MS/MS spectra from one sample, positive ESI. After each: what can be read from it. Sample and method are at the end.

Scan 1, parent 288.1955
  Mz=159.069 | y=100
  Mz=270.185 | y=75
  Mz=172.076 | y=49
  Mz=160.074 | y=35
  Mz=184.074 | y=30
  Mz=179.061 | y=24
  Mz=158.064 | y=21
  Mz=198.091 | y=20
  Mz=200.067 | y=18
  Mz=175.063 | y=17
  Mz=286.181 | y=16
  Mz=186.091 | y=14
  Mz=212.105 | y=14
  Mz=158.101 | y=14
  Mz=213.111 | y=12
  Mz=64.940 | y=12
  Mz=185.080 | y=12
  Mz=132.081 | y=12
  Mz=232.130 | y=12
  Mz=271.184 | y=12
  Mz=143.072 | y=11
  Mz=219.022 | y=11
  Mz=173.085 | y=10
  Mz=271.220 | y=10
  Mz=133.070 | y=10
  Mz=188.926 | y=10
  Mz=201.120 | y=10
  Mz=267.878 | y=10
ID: Losses from the precursor: H2O to 270.185. Formula candidates: C18H26NO2+ 0.84. Top candidate: [M+H]+ of C18H25NO2. Assuming C18H26NO2+: peaks explained: 270.185 C18H24NO+, 186.091 C12H12NO+, 172.076 C11H10NO+, 132.081 C9H10N+. Retention time: 4.8 min.

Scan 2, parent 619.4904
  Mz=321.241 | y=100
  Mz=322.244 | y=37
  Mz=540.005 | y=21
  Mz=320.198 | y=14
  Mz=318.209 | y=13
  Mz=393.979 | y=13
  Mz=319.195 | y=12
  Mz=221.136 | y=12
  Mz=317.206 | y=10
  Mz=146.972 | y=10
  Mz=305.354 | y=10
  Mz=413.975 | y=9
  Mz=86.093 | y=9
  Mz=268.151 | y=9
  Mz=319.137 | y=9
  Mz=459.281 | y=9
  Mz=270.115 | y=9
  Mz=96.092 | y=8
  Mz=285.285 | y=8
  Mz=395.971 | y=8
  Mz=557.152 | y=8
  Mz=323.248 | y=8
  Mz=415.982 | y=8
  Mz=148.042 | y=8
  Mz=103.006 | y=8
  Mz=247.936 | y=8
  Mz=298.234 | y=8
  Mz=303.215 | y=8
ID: The ion is C36H68NaO6+. This scan alone may not settle the call. Retention time: 7.2 min.

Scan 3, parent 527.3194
  Mz=527.320 | y=100 | label=precursor
  Mz=381.260 | y=65 | label=C20H38NaO5+
  Mz=357.189 | y=64
  Mz=211.131 | y=48 | label=C10H20NaO3+
  Mz=382.264 | y=16
  Mz=358.192 | y=9
  Mz=187.058 | y=8 | label=C6H12NaO5+
  Mz=169.048 | y=8
  Mz=212.136 | y=7
  Mz=357.248 | y=5
  Mz=359.195 | y=3
  Mz=154.131 | y=3
  Mz=135.116 | y=3
  Mz=223.142 | y=2
  Mz=115.954 | y=2
  Mz=56.931 | y=2
  Mz=382.007 | y=2
  Mz=211.073 | y=2
  Mz=328.238 | y=2
  Mz=245.037 | y=2
  Mz=254.128 | y=2
  Mz=306.195 | y=2
  Mz=525.336 | y=2
  Mz=185.012 | y=2
  Mz=509.331 | y=2
  Mz=159.001 | y=2
  Mz=136.122 | y=2
  Mz=203.092 | y=2
ID: [M+Na]+ of C26H48O9; probably Rha-C10-C10, CCCCCCCC(CC(=O)O)OC(=O)CC(CCCCCCC)OC1OC(C)C(O)C(O)C1O or a near isomer. Retention time: 7.4 min.
Possible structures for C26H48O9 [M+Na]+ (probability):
Rha-C10-C10, CCCCCCCC(CC(=O)O)OC(=O)CC(CCCCCCC)OC1OC(C)C(O)C(O)C1O 0.80
other 0.20

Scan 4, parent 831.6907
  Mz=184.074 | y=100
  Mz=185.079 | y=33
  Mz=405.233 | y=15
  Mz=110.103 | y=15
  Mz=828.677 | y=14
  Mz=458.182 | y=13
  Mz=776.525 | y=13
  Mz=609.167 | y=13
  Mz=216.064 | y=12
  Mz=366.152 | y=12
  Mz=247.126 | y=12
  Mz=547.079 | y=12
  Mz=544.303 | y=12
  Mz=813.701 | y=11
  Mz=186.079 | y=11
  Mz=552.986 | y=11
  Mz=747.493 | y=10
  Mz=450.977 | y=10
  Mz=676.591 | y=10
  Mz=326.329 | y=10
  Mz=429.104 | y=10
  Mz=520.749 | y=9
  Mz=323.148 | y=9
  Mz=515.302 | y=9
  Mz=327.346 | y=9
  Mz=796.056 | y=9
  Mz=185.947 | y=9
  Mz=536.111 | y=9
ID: Best ion formula, uncertain: C47H96N2O7P+. This scan alone may not settle the call. Retention time: 7.6 min.

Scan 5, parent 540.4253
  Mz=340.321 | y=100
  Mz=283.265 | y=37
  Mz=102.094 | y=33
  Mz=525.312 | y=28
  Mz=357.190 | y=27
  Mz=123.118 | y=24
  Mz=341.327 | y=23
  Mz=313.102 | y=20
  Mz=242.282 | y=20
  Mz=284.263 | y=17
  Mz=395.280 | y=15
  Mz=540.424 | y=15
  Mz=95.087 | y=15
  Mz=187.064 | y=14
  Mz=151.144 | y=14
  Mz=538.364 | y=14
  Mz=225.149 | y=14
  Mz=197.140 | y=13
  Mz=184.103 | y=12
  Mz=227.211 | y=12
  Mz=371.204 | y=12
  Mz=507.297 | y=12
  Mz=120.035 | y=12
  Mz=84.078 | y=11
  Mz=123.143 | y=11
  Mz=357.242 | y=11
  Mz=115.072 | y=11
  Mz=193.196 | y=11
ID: Best ion formula, uncertain: C31H58NO6+. Retention time: 7.9 min.

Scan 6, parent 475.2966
  Mz=251.047 | y=100 | label=C12H12O4P+
  Mz=307.111 | y=59 | label=C16H20O4P+
  Mz=363.170 | y=33 | label=C20H28O4P+
  Mz=252.051 | y=11
  Mz=364.177 | y=11
  Mz=150.078 | y=8
  Mz=253.053 | y=8
  Mz=153.139 | y=7
  Mz=271.207 | y=7 | label=C19H27O+
  Mz=158.930 | y=7
  Mz=420.231 | y=6
  Mz=243.121 | y=6
  Mz=308.118 | y=6
  Mz=269.054 | y=6
  Mz=302.177 | y=6
  Mz=349.132 | y=6
  Mz=211.767 | y=6
  Mz=105.864 | y=6
  Mz=419.233 | y=6 | label=C24H36O4P+ loss of C4H8
  Mz=307.156 | y=5
  Mz=473.386 | y=5
  Mz=163.104 | y=5
  Mz=345.128 | y=5
  Mz=365.188 | y=5 | label=C20H30O4P+
  Mz=105.058 | y=5
  Mz=131.071 | y=5
  Mz=266.182 | y=5
  Mz=371.259 | y=5
ID: [M+H]+ of C28H43O4P; best candidate, uncertain: bis(2,4-ditert-butylphenyl) hydrogen phosphate, CC(C)(C)c1ccc(OP(=O)(O)Oc2ccc(C(C)(C)C)cc2C(C)(C)C)c(C(C)(C)C)c1. Likely class: Organic phosphoric acids and derivatives. Retention time: 8.2 min.
Possible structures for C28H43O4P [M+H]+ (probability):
bis(2,4-ditert-butylphenyl) hydrogen phosphate, CC(C)(C)c1ccc(OP(=O)(O)Oc2ccc(C(C)(C)C)cc2C(C)(C)C)c(C(C)(C)C)c1 0.65
other 0.35

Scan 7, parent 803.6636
  Mz=184.074 | y=100 | label=C5H15NO4P+
  Mz=661.603 | y=19
  Mz=86.100 | y=17
  Mz=185.077 | y=17
  Mz=157.133 | y=9 | label=C8H17N2O+
  Mz=220.912 | y=9
  Mz=421.067 | y=9
  Mz=218.249 | y=8
  Mz=233.167 | y=8
  Mz=659.596 | y=8
  Mz=160.138 | y=8
  Mz=354.273 | y=8
  Mz=183.806 | y=8
  Mz=142.947 | y=7
  Mz=800.510 | y=7
  Mz=187.144 | y=7 | label=C9H19N2O2+
  Mz=275.199 | y=7
  Mz=353.262 | y=7
  Mz=566.521 | y=7
  Mz=603.534 | y=7
  Mz=632.355 | y=7
  Mz=450.978 | y=7
  Mz=256.960 | y=7
  Mz=631.510 | y=7 | label=C36H72O6P+
  Mz=662.733 | y=7
  Mz=684.744 | y=7
  Mz=520.257 | y=6
  Mz=159.063 | y=6
ID: Best ion formula, uncertain: C45H92N2O7P+. Retention time: 8.4 min.

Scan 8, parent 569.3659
  Mz=569.365 | y=100 | label=precursor
  Mz=423.310 | y=70
  Mz=385.221 | y=30
  Mz=225.144 | y=21 | label=C11H22NaO3+
  Mz=239.160 | y=21 | label=C12H24NaO3+
  Mz=369.355 | y=18
  Mz=169.047 | y=16 | label=C6H10NaO4+
  Mz=424.314 | y=15
  Mz=95.086 | y=14 | label=C7H11+
  Mz=368.352 | y=14
  Mz=240.164 | y=12
  Mz=265.295 | y=11
  Mz=162.056 | y=11
  Mz=371.202 | y=10 | label=C17H32NaO7+
  Mz=198.084 | y=10
  Mz=386.219 | y=10
  Mz=124.127 | y=10
  Mz=167.145 | y=9
  Mz=312.183 | y=9
  Mz=242.179 | y=9
  Mz=419.738 | y=9
  Mz=123.117 | y=9 | label=C9H15+
  Mz=295.224 | y=9 | label=C16H32NaO3+
  Mz=254.179 | y=9
  Mz=270.788 | y=9
  Mz=131.051 | y=9
  Mz=388.209 | y=9
  Mz=338.100 | y=8
ID: Best ion formula, uncertain: C29H54NaO9+. Retention time: 8.5 min.

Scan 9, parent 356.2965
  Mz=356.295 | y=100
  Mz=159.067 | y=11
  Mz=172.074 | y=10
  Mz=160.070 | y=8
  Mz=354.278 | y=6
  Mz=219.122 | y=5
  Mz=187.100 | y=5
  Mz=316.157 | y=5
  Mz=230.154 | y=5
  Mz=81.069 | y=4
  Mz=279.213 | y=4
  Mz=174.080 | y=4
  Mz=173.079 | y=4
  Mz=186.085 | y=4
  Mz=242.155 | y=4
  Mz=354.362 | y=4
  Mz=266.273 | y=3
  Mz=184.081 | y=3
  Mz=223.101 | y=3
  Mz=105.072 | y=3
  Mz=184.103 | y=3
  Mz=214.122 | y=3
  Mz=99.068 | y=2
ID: Best ion formula, uncertain: C24H38NO+. This scan alone may not settle the call. Retention time: 8.8 min.

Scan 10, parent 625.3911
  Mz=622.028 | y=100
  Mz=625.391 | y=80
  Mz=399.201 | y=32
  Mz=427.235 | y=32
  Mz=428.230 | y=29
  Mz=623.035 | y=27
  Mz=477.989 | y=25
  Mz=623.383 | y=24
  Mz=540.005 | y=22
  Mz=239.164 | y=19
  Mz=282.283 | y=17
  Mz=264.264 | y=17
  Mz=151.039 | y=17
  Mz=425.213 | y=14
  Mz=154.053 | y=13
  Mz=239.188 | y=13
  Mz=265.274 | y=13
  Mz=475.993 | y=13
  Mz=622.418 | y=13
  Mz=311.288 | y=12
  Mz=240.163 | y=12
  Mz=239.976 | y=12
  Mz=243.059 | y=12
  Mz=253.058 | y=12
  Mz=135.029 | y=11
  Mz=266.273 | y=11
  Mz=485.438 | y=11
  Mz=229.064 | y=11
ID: Best ion formula, uncertain: C34H57O10+. This spectrum alone may not be enough to confirm it. Much of the strong signal is not assigned to this ion. Retention time: 9.1 min.

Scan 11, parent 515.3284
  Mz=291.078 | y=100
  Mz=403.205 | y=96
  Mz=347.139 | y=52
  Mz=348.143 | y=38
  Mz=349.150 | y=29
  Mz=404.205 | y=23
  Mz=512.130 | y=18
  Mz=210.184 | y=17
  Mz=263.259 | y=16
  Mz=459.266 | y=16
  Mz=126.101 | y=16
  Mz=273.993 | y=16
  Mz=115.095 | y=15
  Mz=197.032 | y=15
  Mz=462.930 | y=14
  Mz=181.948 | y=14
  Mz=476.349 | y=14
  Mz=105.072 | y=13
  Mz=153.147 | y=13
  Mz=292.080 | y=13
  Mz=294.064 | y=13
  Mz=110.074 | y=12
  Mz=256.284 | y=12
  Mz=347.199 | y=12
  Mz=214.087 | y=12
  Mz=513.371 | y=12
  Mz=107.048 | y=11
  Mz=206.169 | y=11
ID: Best ion formula, uncertain: C31H48O4P+. This scan alone may not settle the call. Retention time: 9.6 min.

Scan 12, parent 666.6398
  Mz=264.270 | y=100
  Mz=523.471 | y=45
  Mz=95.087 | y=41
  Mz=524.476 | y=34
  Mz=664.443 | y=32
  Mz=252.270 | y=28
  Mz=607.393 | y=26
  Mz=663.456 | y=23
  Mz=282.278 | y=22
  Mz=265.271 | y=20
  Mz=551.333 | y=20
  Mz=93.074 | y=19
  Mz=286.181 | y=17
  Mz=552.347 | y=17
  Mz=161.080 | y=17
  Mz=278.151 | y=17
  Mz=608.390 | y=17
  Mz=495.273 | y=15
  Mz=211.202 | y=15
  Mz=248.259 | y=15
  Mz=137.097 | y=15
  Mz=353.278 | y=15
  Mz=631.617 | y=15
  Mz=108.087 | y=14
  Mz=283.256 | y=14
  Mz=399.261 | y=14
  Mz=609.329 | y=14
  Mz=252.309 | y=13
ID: The ion is C42H84NO4+. Retention time: 10.0 min.

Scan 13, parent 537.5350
  Mz=282.279 | y=100 | label=C18H36NO+
  Mz=497.279 | y=43
  Mz=365.169 | y=22
  Mz=499.276 | y=21
  Mz=299.307 | y=20 | label=C18H39N2O+
  Mz=283.282 | y=18
  Mz=309.106 | y=17
  Mz=264.268 | y=14 | label=C18H34N+
  Mz=441.212 | y=13
  Mz=281.294 | y=13 | label=C18H37N2+
  Mz=282.323 | y=10
  Mz=253.042 | y=9
  Mz=310.306 | y=9
  Mz=363.177 | y=9
  Mz=284.285 | y=9
  Mz=311.295 | y=8 | label=C20H39O2+
  Mz=420.231 | y=8
  Mz=310.110 | y=8
  Mz=498.279 | y=8
  Mz=238.178 | y=7
  Mz=497.327 | y=7
  Mz=254.280 | y=7
  Mz=282.237 | y=7
  Mz=281.813 | y=6
  Mz=300.312 | y=6
  Mz=256.257 | y=6
  Mz=184.861 | y=6
  Mz=257.208 | y=6
ID: Best ion formula, uncertain: C34H69N2O2+. Retention time: 10.3 min.
Possible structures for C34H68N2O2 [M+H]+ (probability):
N-[2-(hexadecanoylamino)ethyl]hexadecanamide, CCCCCCCCCCCCCCCC(=O)NCCNC(=O)CCCCCCCCCCCCCCC 0.29
other 0.71

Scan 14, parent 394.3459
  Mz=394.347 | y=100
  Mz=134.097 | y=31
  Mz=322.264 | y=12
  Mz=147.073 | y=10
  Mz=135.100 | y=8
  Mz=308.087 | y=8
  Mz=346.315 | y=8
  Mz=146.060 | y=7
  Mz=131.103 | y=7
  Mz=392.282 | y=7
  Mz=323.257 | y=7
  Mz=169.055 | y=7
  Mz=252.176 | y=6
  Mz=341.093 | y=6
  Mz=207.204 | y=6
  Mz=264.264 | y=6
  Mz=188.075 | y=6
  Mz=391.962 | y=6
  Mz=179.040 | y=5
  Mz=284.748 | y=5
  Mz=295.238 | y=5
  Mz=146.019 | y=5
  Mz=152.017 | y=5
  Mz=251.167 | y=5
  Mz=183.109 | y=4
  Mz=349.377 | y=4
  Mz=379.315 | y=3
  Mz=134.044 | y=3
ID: The ion is C28H44N+. This scan alone may not settle the call. Retention time: 10.5 min.

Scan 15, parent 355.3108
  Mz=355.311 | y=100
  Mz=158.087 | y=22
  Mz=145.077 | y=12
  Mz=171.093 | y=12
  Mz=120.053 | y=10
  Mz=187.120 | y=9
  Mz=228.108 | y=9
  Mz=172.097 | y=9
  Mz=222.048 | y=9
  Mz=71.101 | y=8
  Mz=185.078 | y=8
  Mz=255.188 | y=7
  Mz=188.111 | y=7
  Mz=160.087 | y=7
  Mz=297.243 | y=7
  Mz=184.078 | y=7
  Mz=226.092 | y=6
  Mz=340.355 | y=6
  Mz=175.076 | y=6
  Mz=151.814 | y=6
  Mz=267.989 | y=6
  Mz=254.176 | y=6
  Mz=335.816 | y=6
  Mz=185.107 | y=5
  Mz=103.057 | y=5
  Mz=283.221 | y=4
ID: Best ion formula, uncertain: C24H39N2+. Retention time: 10.7 min.

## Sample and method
Study organism: Homo sapiens
Mass spectrometer: maXis
Preparation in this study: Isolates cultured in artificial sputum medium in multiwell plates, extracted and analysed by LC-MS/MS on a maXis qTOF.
Material: culture
Medium: artificial sputum medium
Title: CF Strains ASM Media
Keywords: Cystic Fibrosis, isolates, pathogen
